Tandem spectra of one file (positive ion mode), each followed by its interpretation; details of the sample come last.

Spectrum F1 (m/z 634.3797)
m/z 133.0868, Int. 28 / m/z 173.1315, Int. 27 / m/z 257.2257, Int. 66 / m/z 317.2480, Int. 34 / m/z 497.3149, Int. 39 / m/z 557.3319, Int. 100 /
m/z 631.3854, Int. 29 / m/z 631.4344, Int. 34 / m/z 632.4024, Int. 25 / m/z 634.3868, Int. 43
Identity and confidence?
Ion formula probably C31H56NO12+. This ion alone may not settle the call. RT = 6.5 min.
Annotated peaks: 173.1315 C13H17+; 257.2257 C19H29+; 317.2480 C21H33O2+; 497.3149 C30H43NO5+•; 557.3319 C29H49O10+ (C2H7NO2 lost)

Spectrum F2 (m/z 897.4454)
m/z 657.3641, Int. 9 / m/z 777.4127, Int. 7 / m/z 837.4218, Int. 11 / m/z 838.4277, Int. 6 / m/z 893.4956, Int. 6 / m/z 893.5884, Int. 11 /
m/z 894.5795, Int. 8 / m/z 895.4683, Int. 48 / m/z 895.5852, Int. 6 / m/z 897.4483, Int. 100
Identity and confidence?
Ion formula probably C43H70NaO18+. A better scan would help confirm this. RT = 6.5 min

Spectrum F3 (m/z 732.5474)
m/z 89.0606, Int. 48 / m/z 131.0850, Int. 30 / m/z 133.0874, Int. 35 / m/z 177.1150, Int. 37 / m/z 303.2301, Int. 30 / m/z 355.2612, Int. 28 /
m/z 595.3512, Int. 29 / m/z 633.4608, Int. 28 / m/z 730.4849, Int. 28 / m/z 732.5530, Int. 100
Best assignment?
Small ions: 131.0850 C10H11+. RT = 6.5 min

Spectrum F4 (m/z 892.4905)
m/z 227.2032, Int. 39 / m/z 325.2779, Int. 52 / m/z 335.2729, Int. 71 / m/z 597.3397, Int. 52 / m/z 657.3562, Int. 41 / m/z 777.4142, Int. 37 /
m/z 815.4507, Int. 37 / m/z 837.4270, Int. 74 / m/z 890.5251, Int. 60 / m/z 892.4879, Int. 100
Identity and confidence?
Ion formula probably C43H74NO18+. RT = 6.5 min.
Annotated peaks: 335.2729 C25H35+; 777.4142 C37H63NO16+•; 815.4507 C37H69NO18+•; 892.4879 C43H74NO18+ (precursor)

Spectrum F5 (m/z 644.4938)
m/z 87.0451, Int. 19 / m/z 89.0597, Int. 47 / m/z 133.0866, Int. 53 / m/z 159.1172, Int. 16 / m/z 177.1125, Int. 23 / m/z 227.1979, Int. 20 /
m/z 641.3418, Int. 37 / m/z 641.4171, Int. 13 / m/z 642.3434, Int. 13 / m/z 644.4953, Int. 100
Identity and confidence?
[M+NH4]+ of C32H66O11; a weak lead is CCCCCCCCCCCCOCCOCCOCCOCCOCCOCCOCCOCCOCCOCCO or something close to it. RT = 6.5 min

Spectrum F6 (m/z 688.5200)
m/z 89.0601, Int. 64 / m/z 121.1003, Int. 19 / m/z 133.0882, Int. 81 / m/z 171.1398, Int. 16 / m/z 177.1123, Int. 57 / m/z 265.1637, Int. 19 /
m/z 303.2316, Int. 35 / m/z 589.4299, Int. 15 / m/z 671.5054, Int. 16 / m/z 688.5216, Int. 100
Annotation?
Ion formula probably C34H74NO12+. RT = 6.5 min.
Annotated peaks: 89.0601 C4H9O2+; 121.1003 C9H13+; 265.1637 C12H25O6+; 303.2316 C20H31O2+; 589.4299 C32H61O9+ (C2H13NO3 lost); 688.5216 C34H74NO12+ (precursor)

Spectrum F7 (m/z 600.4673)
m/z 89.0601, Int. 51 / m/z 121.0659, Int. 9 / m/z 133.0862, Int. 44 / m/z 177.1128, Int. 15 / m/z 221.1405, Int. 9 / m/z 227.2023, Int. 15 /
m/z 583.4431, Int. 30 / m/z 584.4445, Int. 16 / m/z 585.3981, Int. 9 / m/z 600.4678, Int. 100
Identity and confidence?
Likely Polidocanol, CCCCCCCCCCCCOCCOCCOCCOCCOCCOCCOCCOCCOCCO or a close isomer (C30H62O10, [M+NH4]+). RT = 6.6 min.
Candidates for C30H62O10 [M+NH4]+, with the chance of each: Polidocanol, CCCCCCCCCCCCOCCOCCOCCOCCOCCOCCOCCOCCOCCO (0.78); not listed (0.22)
Annotated peaks: 89.0601 C4H9O2+; 221.1405 C13H19NO2+•; 583.4431 C30H63O10+ (NH3 lost); 600.4678 C30H66NO10+ (precursor)

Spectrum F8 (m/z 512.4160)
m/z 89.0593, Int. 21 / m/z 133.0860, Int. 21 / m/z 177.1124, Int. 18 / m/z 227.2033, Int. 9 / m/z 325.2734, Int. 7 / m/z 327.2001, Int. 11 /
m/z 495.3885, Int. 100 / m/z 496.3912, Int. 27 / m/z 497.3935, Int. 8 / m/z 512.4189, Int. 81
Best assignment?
Neutral losses: NH3 to 495.3885. Small ions: 89.0593 C4H9O2+. Possible markers: 89.0593 (polyethylene glycol unit). RT = 6.6 min

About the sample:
Organism or sample type: Homo sapiens
Acquired on: maXis
Study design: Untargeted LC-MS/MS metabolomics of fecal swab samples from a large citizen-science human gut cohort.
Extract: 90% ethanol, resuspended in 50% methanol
Material: feces
Title: AmericanGut3K dataset
Keywords: Fecal
